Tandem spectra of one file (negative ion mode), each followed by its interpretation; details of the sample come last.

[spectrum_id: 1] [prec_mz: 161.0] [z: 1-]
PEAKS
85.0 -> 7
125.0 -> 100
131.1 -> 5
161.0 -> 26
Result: The ion is C6H3Cl2O-. Possibly formed in the source. Elutes at 2097 s. Collision energy 35.

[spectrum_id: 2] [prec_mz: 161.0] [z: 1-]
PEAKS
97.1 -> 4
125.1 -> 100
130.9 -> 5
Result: Tentative composition C6H3Cl2O-. Possibly formed in the source. Elutes at 2104 s. Collision energy 35.

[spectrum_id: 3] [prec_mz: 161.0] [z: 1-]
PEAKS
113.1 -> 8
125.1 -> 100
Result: Tentative composition C6H3Cl2O-. Possibly formed in the source. Elutes at 2113 s. Collision energy 35.

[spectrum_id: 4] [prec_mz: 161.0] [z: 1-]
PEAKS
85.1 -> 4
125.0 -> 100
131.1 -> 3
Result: The ion is C6H3Cl2O-. Possibly formed in the source. Elutes at 2109 s. Collision energy 35.

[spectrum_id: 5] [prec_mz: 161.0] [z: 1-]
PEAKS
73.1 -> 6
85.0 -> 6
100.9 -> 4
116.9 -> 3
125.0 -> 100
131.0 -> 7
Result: Reads as inorganic or metal-containing ion. Estimated probability 0.65. Elutes at 2102 s. Collision energy 35.

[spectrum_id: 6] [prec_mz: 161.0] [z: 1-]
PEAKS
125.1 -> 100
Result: The ion is C6H3Cl2O-. Possibly formed in the source. Elutes at 2107 s. Collision energy 35.

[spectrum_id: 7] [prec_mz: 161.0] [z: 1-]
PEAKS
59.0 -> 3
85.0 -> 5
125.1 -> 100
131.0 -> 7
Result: Tentative composition C6H3Cl2O-. Possibly formed in the source. Elutes at 2106 s. Collision energy 35.

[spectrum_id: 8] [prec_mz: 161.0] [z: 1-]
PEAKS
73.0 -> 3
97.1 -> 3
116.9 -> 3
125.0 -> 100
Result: Reads as inorganic or metal-containing ion. Estimated probability 0.65. Elutes at 2098 s. Collision energy 35.

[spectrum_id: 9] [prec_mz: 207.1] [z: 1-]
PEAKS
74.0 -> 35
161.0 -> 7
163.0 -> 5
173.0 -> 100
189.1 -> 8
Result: Tentative composition C10H11N2OS-. Possibly formed in the source. Elutes at 2101 s. Collision energy 35.

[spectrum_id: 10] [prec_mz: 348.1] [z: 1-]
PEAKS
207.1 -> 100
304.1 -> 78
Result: Tentative composition C16H18N3O4S-. A better scan would help confirm this. Elutes at 2091 s. Collision energy 35.

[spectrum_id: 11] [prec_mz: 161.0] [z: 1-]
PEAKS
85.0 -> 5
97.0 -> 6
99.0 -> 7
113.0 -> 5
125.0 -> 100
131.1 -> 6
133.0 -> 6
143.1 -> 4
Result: Tentative composition C6H3Cl2O-. Possibly formed in the source. Elutes at 2095 s. Collision energy 35.

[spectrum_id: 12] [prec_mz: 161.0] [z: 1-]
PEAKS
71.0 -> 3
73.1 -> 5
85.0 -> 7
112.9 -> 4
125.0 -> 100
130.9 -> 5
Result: Tentative composition C6H3Cl2O-. Possibly formed in the source. Elutes at 2091 s. Collision energy 35.

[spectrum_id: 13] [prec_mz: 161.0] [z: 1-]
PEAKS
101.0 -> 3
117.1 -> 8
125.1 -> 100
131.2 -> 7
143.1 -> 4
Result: Tentative composition C6H3Cl2O-. Possibly formed in the source. Elutes at 2090 s. Collision energy 35.

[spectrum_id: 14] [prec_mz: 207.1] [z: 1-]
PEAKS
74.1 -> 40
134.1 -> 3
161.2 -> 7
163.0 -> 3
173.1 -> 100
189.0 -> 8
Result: Tentative composition C10H11N2OS-. Possibly formed in the source. Estimated probability 0.83. Elutes at 2104 s. Collision energy 35.

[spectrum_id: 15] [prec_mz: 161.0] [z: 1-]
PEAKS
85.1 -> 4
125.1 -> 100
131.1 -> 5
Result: Tentative composition C6H3Cl2O-. Possibly formed in the source. Elutes at 2111 s. Collision energy 35.

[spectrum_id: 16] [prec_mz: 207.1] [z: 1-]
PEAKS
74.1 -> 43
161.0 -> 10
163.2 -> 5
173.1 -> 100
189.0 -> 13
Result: Tentative composition C10H11N2OS-. Possibly formed in the source. Elutes at 2095 s. Collision energy 35.

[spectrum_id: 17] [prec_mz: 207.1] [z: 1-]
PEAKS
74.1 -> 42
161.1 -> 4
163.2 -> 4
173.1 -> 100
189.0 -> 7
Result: Tentative composition C10H11N2OS-. Possibly formed in the source. Elutes at 2099 s. Collision energy 35.

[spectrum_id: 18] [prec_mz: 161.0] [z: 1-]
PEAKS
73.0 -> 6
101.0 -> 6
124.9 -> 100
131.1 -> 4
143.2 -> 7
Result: Tentative composition C6H3Cl2O-. Possibly formed in the source. Elutes at 2100 s. Collision energy 35.

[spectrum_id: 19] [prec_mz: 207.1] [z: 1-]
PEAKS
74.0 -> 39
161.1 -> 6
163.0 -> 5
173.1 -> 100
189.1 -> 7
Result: Tentative composition C10H11N2OS-. Possibly formed in the source. Elutes at 2102 s. Collision energy 35.

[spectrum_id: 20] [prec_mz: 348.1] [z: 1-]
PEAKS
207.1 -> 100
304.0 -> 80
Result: [M-H]- of C16H19N3O4S; a weak lead is Ampicillin, CC1(C)SC2C(NC(=O)C(N)c3ccccc3)C(=O)N2C1C(=O)O or something close to it. A better scan would help confirm this. Estimated probability 0.68. Elutes at 2101 s. Collision energy 35.
Ranked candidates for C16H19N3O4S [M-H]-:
Ampicillin, CC1(C)SC2C(NC(=O)C(N)c3ccccc3)C(=O)N2C1C(=O)O: 68%
Penicillin T, CC1(C)SC2C(NC(=O)Cc3ccc(N)cc3)C(=O)N2C1C(=O)O: 3%
not listed: 29%

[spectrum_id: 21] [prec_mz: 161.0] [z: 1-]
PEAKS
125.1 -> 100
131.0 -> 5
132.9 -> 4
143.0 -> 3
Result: Tentative composition C6H3Cl2O-. Possibly formed in the source. Elutes at 2093 s. Collision energy 35.

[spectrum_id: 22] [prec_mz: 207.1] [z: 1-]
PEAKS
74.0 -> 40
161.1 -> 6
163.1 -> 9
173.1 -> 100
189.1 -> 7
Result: Tentative composition C10H11N2OS-. Possibly formed in the source. Elutes at 2090 s. Collision energy 35.

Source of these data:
Listed for the study as a whole: Jatropha curcas, blank sample
Instrument: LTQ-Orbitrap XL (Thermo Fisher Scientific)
Run details: dev stage: stage 1 (female flower-buds); organism: Jatropha curcas; isolate: KDRI2022_SE15_JC0001; tissue: fruit
Data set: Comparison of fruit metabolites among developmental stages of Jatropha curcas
